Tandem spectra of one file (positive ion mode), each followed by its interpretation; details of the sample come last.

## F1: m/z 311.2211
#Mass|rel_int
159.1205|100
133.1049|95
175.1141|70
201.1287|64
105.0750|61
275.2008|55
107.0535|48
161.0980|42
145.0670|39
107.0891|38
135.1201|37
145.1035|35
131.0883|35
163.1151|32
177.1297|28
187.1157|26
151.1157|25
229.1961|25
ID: Ion formula probably C18H31O4+. This ion alone may not settle the call. Much of the strong signal is not assigned to this ion. Retention 5.2 min.

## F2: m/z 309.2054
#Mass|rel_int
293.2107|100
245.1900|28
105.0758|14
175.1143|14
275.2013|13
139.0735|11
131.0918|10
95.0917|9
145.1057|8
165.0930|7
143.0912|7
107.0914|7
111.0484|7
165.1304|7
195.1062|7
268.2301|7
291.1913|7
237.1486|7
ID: Ion formula probably C18H29O4+. Retention 5.8 min.

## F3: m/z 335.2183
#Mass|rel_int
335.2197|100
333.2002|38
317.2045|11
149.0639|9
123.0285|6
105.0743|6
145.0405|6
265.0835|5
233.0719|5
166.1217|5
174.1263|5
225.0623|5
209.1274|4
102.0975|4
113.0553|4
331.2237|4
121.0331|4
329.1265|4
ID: Ion formula probably C18H32NaO4+. A better scan would help confirm this. Retention 5.2 min.

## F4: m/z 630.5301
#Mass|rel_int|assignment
318.2999|100|C18H40NO3+
300.2900|34|C18H38NO2+
319.3050|22|
282.2787|21|C18H36NO+
301.2889|9|C22H37+
320.3084|4|
264.2671|4|
283.2824|4|
ID: A weak lead: Cer 36:1;O6, C36H71NO7, [M+H]+. Confidence 0.80. Retention 5.5 min.

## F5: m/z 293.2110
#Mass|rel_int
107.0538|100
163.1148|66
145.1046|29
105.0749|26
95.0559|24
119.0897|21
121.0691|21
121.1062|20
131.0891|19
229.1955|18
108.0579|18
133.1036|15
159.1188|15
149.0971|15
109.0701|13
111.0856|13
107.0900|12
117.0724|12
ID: Composition C18H29O3+; not identified further. A better scan would help confirm this. Much of the strong signal is not assigned to this ion. Retention 5.1 min.

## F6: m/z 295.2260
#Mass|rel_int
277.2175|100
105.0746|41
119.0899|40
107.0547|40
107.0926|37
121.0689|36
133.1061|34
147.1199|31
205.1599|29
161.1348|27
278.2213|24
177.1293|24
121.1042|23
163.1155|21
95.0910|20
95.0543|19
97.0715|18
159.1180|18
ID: Composition C18H31O3+; not identified further. Much of the strong signal is not assigned to this ion. Retention 5.3 min.

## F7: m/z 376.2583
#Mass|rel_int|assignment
376.2582|100|C21H34N3O3+ precursor
302.1853|38|
292.2015|29|C16H26N3O2+ loss of C5H8O
209.1293|24|C11H17N2O2+ loss of C10H17NO
293.1870|20|C16H25N2O3+ loss of C5H9N
275.1757|12|C16H23N2O2+ loss of C5H11NO
218.1301|10|C12H16N3O+ loss of C9H18O2
208.1452|6|C11H18N3O+ loss of C10H16O2
303.1881|6|
358.2473|4|
219.1141|3|C12H15N2O2+ loss of C9H19NO
210.1145|3|C11H16NO3+ loss of C10H18N2
210.1293|2|
294.1908|2|
125.0752|2|
274.1895|2|
276.1784|2|
191.1199|1|
ID: Composition C21H34N3O3+; not identified further. Class: Benzene and substituted derivatives. Confidence 0.94. Retention 5.2 min.

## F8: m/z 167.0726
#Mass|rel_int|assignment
121.0333|100|C4H9O2S+ loss of C2H6O
123.0483|69|C4H11O2S+ loss of C2H4O
95.0546|39|
151.0784|28|
149.0607|10|
111.0481|9|
122.0361|8|
123.0839|7|
124.0545|5|
96.0593|5|
110.0413|3|
ID: Ion formula probably C6H15O3S+. This ion alone may not settle the call. Confidence 0.84. Retention 5.4 min.

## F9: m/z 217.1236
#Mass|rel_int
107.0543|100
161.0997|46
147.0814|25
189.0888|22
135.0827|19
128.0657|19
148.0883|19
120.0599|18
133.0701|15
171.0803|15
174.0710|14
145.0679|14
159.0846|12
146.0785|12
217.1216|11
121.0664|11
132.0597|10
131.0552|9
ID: Ion formula probably C14H17O2+. A better scan would help confirm this. Much of the strong signal is not assigned to this ion. Retention 5.3 min.

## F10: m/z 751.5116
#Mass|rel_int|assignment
376.2583|100|C16H34N5O5+
377.2616|20|
394.2688|12|C16H36N5O6+
398.2388|9|C25H28N5+
378.2653|4|
ID: [2M+H]+ of C21H33N3O3; best candidate, uncertain: CC(C)(C)C(=O)Nc1cc(NC(=O)C(C)(C)C)cc(NC(=O)C(C)(C)C)c1. This ion alone may not settle the call. Confidence 0.55. Retention 5.2 min.

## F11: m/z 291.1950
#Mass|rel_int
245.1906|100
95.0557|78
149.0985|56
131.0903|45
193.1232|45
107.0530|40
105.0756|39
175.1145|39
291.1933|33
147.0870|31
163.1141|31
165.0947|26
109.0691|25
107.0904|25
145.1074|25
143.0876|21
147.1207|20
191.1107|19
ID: Ion formula probably C18H27O3+. A better scan would help confirm this. Much of the strong signal is not assigned to this ion. Retention 5.5 min.

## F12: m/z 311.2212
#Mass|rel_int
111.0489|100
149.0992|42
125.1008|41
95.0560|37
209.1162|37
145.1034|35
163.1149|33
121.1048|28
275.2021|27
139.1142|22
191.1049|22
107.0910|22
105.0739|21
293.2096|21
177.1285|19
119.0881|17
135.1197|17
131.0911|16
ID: Ion formula probably C18H31O4+. Much of the strong signal is not assigned to this ion. Retention 5.7 min.

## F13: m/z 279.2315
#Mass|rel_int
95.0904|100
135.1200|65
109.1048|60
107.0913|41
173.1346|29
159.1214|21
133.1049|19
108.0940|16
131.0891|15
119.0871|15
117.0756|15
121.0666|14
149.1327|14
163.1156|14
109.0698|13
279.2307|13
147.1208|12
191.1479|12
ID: Ion formula probably C18H31O2+. A better scan would help confirm this. Much of the strong signal is not assigned to this ion. Retention 6.0 min.

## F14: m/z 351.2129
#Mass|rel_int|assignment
263.1255|100|C13H20NaO4+ loss of C5H12O
264.1291|21|
191.1035|17|
349.1972|16|
349.1670|15|
207.1027|9|
102.0951|9|
209.0766|8|
221.0759|7|
143.0962|7|
179.1053|7|C9H16NaO2+ loss of C9H16O3
165.0141|7|
247.0966|7|
252.0846|6|
231.0550|6|
261.1040|6|
291.1460|6|
120.9978|6|
ID: A weak lead: FA 18:2;O3, C18H32O5, [M+Na]+. A better scan would help confirm this. Confidence 0.64. Retention 5.1 min.

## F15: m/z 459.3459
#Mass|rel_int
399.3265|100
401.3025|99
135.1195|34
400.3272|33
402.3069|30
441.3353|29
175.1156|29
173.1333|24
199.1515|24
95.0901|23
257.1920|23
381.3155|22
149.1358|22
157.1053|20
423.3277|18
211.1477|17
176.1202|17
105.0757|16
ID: Composition C29H47O4+; not identified further. Retention 5.6 min.

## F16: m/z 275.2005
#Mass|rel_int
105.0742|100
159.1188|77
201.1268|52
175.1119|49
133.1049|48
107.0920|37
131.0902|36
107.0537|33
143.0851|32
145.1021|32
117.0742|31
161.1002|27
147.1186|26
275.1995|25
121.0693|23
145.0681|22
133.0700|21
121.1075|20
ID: Ion formula probably C18H27O2+. This ion alone may not settle the call. Much of the strong signal is not assigned to this ion. Retention 5.1 min.

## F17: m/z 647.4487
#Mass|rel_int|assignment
206.1291|100|
335.2184|34|
135.0812|19|C9H11O+
207.1319|12|
247.1305|9|C13H20NaO3+
336.2212|6|
ID: Ion formula probably C36H64NaO8+. Confidence 0.50. Retention 6.1 min.

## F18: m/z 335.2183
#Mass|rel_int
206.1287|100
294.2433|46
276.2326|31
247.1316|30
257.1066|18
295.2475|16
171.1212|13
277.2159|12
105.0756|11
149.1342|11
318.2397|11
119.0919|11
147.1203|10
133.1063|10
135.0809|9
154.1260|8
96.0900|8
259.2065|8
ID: Ion formula probably C18H32NaO4+. A better scan would help confirm this. Much of the strong signal is not assigned to this ion. Retention 6.1 min.

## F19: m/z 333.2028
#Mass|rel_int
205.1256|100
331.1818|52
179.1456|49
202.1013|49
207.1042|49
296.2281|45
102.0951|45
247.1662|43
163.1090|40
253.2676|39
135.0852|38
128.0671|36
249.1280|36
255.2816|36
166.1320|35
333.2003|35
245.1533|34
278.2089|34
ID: Ion formula probably C18H30NaO4+. Much of the strong signal is not assigned to this ion. Retention 5.9 min.

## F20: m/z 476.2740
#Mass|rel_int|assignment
433.2333|100|C19H39NaO7P+ loss of C2H5N
313.2765|46|C19H37O3+ loss of C2H7NNaO4P
434.2327|24|C18H38NNaO7P+ loss of C3H6
195.0068|24|
415.2164|13|
120.9674|13|
314.2832|11|
184.0702|9|
474.3054|9|
147.1144|7|
112.0875|7|
172.0755|7|
191.1865|7|
211.0938|7|C9H16NaO4+
259.1239|7|
182.0461|6|C8H8NO4+
375.2871|6|
437.3380|6|
ID: Probably LPE 16:0, C21H44NO7P, as [M+Na]+. Confidence 0.82. Retention 6.0 min.

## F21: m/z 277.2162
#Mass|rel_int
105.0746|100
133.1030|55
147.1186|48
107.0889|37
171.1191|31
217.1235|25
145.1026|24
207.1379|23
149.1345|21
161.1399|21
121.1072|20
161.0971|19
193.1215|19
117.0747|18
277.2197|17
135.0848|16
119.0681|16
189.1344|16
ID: Composition C18H29O2+; not identified further. Much of the strong signal is not assigned to this ion. Retention 5.3 min.

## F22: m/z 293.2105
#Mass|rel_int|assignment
245.1906|100|C17H25O+ loss of CH4O2
175.1128|40|C12H15O+ loss of C6H14O2
246.1932|35|
291.1942|19|
149.1001|16|
125.1005|15|
131.0885|13|
161.0963|13|C11H13O+ loss of C7H16O2
176.1189|12|
119.0908|12|
188.1215|11|C13H16O+•
147.1195|10|
221.1183|10|C13H17O3+ loss of C5H12
145.1073|10|
263.2027|10|C17H27O2+ loss of CH2O
107.0542|9|
179.1090|9|C11H15O2+ loss of C7H14O
273.1823|9|
ID: Ion formula probably C18H29O3+. Confidence 0.79. Retention 5.8 min.

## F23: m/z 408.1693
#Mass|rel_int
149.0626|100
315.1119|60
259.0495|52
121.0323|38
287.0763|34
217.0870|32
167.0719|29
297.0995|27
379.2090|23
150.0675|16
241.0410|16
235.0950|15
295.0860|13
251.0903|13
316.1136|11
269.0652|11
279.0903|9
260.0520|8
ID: Formula: undetermined. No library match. Retention 5.4 min.

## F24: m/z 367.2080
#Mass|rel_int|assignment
195.1013|100|
196.1001|15|
336.2184|14|
318.2117|10|
294.1638|8|
138.0227|7|
290.2200|6|
206.1179|5|
257.0798|5|
140.1479|5|
317.1590|5|
151.0432|5|
149.0583|5|C7H10NaO2+
127.0443|5|
231.1066|5|
149.1345|5|C11H17+
219.1491|5|
157.0824|5|
ID: Ion formula probably C18H32NaO6+. A better scan would help confirm this. Confidence 0.77. Retention 6.0 min.

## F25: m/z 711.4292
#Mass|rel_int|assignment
207.1010|100|C10H16NaO3+
367.2086|76|
398.2409|43|
333.2055|32|
221.1177|23|
368.2108|12|
399.2438|12|
208.1043|11|
184.0729|10|
334.2071|10|
279.1242|8|C15H19O5+
205.1205|8|C11H18NaO2+
383.1700|5|
247.0802|4|C8H16NaO7+
261.1085|4|
220.1068|4|
195.1009|4|
317.2147|4|
ID: Ion formula probably C36H64NaO12+. Confidence 0.63. Retention 5.3 min.

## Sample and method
Species: Trachymyrmex septentrionalis fungus garden with Trichoderma
Instrument: impact
Study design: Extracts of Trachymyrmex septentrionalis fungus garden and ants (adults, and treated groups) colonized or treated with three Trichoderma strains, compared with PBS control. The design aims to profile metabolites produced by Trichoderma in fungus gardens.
Material: fungus garden
Treatment: Trichoderma sp. JKS1879
Extract: dichloromethane-methanol 2:1
Data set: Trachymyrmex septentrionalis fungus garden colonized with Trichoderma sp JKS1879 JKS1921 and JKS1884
